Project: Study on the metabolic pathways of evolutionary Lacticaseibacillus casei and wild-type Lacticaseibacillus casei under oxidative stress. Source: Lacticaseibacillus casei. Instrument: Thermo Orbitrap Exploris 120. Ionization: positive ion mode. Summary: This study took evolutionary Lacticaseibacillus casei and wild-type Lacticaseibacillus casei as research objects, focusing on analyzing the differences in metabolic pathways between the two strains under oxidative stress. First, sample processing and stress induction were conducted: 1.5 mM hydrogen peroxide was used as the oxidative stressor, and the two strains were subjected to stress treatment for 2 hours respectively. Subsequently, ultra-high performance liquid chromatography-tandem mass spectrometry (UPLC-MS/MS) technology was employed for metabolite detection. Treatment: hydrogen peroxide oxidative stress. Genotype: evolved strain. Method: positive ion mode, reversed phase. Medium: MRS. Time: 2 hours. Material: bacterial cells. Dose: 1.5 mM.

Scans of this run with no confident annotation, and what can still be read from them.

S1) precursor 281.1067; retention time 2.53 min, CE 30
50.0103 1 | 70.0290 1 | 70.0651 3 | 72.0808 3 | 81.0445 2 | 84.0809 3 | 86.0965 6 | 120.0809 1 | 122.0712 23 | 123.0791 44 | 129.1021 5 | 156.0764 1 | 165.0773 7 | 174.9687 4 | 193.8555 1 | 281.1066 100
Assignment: Fragments: 165.0773 C7H9N4O+, 129.1021 C6H13N2O+, 122.0712 C6H8N3+, 86.0965 C5H12N+. [M+H]+ of C12H16N4O2S; best candidate, uncertain: Cc1ncc(Cn2c(C)c(CCO)sc2=O)c(N)n1. (p = 0.63).
Possible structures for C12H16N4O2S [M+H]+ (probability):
63% Cc1ncc(Cn2c(C)c(CCO)sc2=O)c(N)n1
37% other

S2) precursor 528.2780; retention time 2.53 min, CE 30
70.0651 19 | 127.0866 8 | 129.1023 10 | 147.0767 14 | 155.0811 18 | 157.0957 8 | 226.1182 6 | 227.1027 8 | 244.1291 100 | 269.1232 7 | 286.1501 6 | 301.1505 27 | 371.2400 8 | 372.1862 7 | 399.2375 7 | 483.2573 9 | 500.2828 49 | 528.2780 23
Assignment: Losses from the precursor: CO to 500.2828. C22H38N7O8+; most likely C22H37N7O8 as [M+H]+. No structure assigned. (p = 0.78)

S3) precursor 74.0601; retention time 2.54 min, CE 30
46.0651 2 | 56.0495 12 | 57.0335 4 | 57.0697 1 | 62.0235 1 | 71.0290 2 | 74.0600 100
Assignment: Losses from the precursor: NH3 to 57.0335, H2O to 56.0495, CO to 46.0651. C3H8NO+; most likely C3H7NO as [M+H]+. No structure assigned. (p = 0.95).
Possible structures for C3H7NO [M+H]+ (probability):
35% Aminoacetone, CC(=O)CN
4% Propanamide, CCC(N)=O
3% 3-Aminopropanal, NCCC=O
58% other

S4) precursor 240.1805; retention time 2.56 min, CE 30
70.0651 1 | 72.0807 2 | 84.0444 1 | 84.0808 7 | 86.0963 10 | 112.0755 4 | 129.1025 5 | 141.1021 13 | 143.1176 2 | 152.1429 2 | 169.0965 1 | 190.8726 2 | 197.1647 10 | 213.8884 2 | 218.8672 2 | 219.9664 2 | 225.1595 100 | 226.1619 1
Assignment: Ion formula probably C10H26NO5+. A better scan would help confirm this. Much of the strong signal is not assigned to this ion.

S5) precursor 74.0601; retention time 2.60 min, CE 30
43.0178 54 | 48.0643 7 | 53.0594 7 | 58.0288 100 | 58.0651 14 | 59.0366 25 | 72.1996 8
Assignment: Losses from the precursor: CH5N to 43.0178. [M+H]+ of C3H7NO; a weak lead is N-Methylacetamide, CNC(C)=O or something close to it. Likely class: Carboxylic acids and derivatives. (p = 0.51).
Possible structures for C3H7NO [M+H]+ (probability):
46% N-Methylacetamide, CNC(C)=O
54% other

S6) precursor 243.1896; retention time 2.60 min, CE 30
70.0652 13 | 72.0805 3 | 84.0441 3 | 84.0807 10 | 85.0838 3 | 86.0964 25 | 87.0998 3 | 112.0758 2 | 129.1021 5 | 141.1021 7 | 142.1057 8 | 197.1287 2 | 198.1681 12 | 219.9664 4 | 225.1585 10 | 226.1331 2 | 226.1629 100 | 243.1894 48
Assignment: Losses from the precursor: NH3 to 226.1629, CH3NO to 198.1681. Composition C12H24N3O2+; not identified further. The selected precursor is its M+1 isotope peak.

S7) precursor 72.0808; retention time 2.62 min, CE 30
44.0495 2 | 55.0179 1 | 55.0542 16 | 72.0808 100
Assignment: Losses from the precursor: NH3 to 55.0542, C2H4 to 44.0495. C4H10N+; most likely C4H9N as [M+H]+. No structure assigned. (p = 0.97).
Possible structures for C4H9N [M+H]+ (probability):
16% Pyrrolidine, C1CCNC1
84% other

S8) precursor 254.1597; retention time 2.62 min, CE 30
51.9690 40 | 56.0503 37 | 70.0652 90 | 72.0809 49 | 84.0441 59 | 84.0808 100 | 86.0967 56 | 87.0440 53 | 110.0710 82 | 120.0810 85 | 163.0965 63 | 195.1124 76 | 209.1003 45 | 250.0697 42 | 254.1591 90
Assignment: Losses from the precursor: C3H9NO2 to 163.0965. Ion formula probably C10H24NO6+. This spectrum alone may not be enough to confirm it. (p = 0.84)

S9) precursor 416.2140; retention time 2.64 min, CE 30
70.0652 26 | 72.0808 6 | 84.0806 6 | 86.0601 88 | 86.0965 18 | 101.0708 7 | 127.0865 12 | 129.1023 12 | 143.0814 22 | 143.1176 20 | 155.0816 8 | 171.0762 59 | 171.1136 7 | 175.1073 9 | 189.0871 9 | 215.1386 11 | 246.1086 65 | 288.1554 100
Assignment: C17H30N5O7+; most likely C17H29N5O7 as [M+H]+. No structure assigned. (p = 0.81)

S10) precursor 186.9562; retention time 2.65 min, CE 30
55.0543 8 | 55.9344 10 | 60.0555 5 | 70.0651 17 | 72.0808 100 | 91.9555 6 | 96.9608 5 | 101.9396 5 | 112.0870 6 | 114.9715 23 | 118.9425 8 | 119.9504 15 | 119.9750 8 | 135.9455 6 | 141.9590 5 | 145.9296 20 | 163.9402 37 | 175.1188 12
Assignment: Likely iron adduct ion: FeC4H5NO4+. (p = 0.91) The spectrum may be mixed.

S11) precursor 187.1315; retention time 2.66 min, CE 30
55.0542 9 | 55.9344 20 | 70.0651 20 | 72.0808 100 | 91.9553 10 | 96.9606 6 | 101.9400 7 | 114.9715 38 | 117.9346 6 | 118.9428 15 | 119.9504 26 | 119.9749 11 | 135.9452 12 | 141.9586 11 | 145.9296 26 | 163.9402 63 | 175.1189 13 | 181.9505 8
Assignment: Low-mass fragments fit 55.0542 C4H7+. The spectrum may be mixed.

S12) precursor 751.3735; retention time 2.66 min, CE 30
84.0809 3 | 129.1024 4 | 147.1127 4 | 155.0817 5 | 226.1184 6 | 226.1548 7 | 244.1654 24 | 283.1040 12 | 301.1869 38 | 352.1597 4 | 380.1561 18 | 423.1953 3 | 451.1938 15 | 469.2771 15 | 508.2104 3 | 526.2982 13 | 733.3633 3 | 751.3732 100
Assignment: C32H51N10O11+; most likely C32H50N10O11 as [M+H]+. No structure assigned. (p = 0.71)

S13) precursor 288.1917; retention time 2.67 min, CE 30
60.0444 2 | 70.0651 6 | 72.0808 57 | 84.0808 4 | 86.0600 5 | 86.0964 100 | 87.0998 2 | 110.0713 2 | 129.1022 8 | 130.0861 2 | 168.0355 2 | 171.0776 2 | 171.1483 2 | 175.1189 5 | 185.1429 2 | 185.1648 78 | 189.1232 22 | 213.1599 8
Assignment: [M+H]+ of C13H25N3O4; a weak lead is Ile-Val-Gly, CCC(C)C(N)C(=O)NC(C(=O)NCC(=O)O)C(C)C or something close to it. Likely class: Polypeptides. (p = 0.51).
Possible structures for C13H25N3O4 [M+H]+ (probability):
43% Ile-Val-Gly, CCC(C)C(N)C(=O)NC(C(=O)NCC(=O)O)C(C)C
4% Val-Ile-Gly, CCC(C)C(NC(=O)C(N)C(C)C)C(=O)NCC(=O)O
53% other

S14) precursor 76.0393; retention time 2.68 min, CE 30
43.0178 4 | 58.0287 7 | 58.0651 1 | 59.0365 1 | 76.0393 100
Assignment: Losses from the precursor: H2O to 58.0287. [M+H]+ of C2H5NO2; best candidate, uncertain: Acetohydroxamic acid, CC(=O)NO. Likely class: Carboxylic acids and derivatives. (p = 0.54).
Possible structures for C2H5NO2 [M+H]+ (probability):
54% Acetohydroxamic acid, CC(=O)NO
6% Glycine, NCC(=O)O
40% other

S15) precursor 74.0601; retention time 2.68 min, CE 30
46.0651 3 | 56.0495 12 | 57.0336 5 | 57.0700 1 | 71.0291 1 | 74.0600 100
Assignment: Losses from the precursor: NH3 to 57.0336, H2O to 56.0495, CO to 46.0651. Composition C3H8NO+; not identified further. Possibly formed in the source. (p = 1.00)

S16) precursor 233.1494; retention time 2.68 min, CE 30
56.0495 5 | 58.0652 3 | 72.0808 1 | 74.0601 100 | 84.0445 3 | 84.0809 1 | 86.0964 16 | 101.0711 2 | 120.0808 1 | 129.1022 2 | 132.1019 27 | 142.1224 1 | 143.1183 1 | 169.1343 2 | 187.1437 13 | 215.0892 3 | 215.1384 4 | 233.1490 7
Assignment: Losses from the precursor: CH2O2 to 187.1437. C10H21N2O4+; most likely C10H20N2O4 as [M+H]+. No structure assigned. Likely class: Carboxylic acids and derivatives. (p = 0.99).
Possible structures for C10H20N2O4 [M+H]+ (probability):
30% Threonylleucine, CC(C)CC(NC(=O)C(N)C(C)O)C(=O)O
10% Thr-Ile, CCC(C)C(NC(=O)C(N)C(C)O)C(=O)O
60% other

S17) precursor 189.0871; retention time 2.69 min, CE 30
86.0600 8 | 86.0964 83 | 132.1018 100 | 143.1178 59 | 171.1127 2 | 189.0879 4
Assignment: C7H13N2O4+; most likely C7H12N2O4 as [M+H]+. No structure assigned. Much of the strong signal is not assigned to this ion. The spectrum may be mixed.

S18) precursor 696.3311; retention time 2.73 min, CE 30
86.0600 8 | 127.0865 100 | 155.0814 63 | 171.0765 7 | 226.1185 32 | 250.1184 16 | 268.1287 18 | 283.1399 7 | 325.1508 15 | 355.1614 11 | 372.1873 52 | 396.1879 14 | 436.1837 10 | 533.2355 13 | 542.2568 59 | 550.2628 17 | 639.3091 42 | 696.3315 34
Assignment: C29H46N9O11+; most likely C29H45N9O11 as [M+H]+. No structure assigned. (p = 0.83).
Possible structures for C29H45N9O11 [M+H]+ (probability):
21% CC(NC(=O)CNC(=O)C(CCC(N)=O)NC(=O)C1CCCN1C(=O)CNC(=O)C1CC(O)CN1C(=O)C1CCCN1C(=O)CN)C(=O)O (in silico)
79% other

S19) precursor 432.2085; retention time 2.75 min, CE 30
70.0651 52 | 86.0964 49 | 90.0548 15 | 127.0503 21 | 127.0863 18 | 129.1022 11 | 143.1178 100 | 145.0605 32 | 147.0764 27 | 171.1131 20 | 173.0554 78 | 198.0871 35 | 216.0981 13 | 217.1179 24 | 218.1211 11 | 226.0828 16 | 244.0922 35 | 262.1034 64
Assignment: Assigned ions: 262.1034 C9H16N3O6+, 173.0554 C6H9N2O4+, 143.1178 C7H15N2O+, 70.0651 C4H8N+. C17H30N5O8+; most likely C17H29N5O8 as [M+H]+. No structure assigned. (p = 0.88)

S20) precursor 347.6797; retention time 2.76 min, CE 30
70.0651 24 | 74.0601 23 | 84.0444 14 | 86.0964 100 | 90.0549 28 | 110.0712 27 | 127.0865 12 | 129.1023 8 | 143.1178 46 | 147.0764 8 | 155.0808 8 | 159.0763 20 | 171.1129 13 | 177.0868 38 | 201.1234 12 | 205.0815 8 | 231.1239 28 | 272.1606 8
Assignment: Low-mass fragments fit 143.1178 C7H15N2O+, 127.0865 C6H11N2O+, 110.0712 C5H8N3+, 90.0549 C3H8NO2+, 86.0964 C5H12N+, 84.0444 C4H6NO+, 74.0601 C3H8NO+, 70.0651 C4H8N+. Commonly read as 110.0712 (histidine immonium), 86.0964 (leucine or isoleucine immonium), 70.0651 (proline immonium), though other structures fit. The spectrum may be mixed.

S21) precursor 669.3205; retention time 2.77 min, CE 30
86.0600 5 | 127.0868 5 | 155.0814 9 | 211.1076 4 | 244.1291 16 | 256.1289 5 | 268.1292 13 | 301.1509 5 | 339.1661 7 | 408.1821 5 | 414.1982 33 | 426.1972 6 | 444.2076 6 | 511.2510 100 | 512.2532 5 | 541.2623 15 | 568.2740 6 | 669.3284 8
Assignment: Low-mass fragments fit 155.0814 C7H11N2O2+, 127.0868 C6H11N2O+.

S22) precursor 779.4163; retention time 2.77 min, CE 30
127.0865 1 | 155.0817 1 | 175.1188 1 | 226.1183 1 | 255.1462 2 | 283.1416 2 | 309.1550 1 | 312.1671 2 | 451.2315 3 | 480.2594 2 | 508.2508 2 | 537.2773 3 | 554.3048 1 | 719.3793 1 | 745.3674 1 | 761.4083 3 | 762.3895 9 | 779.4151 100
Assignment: Losses from the precursor: NH3 to 762.3895. Low-mass fragments fit 155.0817 C7H11N2O2+, 127.0865 C6H11N2O+.

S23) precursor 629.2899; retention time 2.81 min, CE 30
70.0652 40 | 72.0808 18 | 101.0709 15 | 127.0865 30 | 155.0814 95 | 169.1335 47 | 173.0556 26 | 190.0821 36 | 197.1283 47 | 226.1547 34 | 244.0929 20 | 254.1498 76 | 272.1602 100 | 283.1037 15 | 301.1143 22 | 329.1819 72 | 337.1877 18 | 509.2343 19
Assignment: Peaks explained: 329.1819 C14H25N4O5+, 272.1602 C12H22N3O4+, 254.1498 C12H20N3O3+, 197.1283 C10H17N2O2+, 169.1335 C9H17N2O+, 155.0814 C7H11N2O2+. C25H41N8O11+; most likely C25H40N8O11 as [M+H]+. No structure assigned. (p = 0.79).
Possible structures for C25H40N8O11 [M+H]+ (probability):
17% CC(C)C(NC(=O)C1CCCN1C(=O)CNC(=O)C(CCC(N)=O)NC(=O)C(CC(=O)O)NC(=O)CN)C(=O)NCC(=O)O (in silico)
83% other

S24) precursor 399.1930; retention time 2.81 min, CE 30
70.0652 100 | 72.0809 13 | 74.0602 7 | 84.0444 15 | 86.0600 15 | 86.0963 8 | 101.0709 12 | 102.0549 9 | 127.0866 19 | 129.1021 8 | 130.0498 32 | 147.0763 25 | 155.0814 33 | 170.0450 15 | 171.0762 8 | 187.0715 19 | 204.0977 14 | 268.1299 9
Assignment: Low-mass fragments fit 170.0450 C7H8NO4+, 155.0814 C7H11N2O2+, 147.0763 C5H11N2O3+, 130.0498 C5H8NO3+, 127.0866 C6H11N2O+, 86.0600 C4H8NO+, 84.0444 C4H6NO+, 70.0652 C4H8N+. Commonly read as 84.0444 (glutamate or glutamine fragment), 70.0652 (proline immonium), though other structures fit.

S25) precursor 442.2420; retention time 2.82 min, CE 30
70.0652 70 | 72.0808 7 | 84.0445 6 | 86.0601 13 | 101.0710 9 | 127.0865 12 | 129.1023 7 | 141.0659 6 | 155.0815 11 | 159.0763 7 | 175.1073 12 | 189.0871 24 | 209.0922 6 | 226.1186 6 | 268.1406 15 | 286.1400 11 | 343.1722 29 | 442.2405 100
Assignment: Low-mass fragments fit 159.0763 C6H11N2O3+, 155.0815 C7H11N2O2+, 129.1023 C6H13N2O+, 127.0865 C6H11N2O+, 101.0710 C4H9N2O+, 86.0601 C4H8NO+, 72.0808 C4H10N+, 70.0652 C4H8N+. Commonly read as 70.0652 (proline immonium), though other structures fit. The spectrum may be mixed.
